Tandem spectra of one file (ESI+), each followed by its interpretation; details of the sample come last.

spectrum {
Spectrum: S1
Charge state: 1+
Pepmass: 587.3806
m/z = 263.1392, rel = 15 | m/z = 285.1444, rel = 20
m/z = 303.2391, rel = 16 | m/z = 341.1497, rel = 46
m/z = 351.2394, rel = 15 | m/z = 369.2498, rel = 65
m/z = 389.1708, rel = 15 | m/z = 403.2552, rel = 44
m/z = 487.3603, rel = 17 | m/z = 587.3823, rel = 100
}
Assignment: Candidate ion formulas, none certain: C32H51N4O6+ 0.15. RT 2.1 min.

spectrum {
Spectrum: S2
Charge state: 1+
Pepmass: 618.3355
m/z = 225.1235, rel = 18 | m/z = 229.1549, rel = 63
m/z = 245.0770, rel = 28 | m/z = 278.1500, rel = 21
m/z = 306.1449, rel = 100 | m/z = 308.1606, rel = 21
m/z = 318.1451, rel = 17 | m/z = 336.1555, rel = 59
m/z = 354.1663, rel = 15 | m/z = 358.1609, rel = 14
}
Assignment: No confident match or formula. RT 2.0 min.

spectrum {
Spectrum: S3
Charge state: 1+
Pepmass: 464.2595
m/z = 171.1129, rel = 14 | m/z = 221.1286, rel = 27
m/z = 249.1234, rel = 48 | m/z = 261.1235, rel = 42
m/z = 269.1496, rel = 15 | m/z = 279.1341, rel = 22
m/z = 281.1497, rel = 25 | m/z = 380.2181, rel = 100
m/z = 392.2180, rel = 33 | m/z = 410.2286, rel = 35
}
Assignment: Neutral losses: 3 H2O to 410.2286. Fragments with one fitting formula: 171.1129 C8H15N2O2+. RT 2.0 min.

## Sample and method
Mass spectrometer: Q Exactive
Run type: pooled QC
Method: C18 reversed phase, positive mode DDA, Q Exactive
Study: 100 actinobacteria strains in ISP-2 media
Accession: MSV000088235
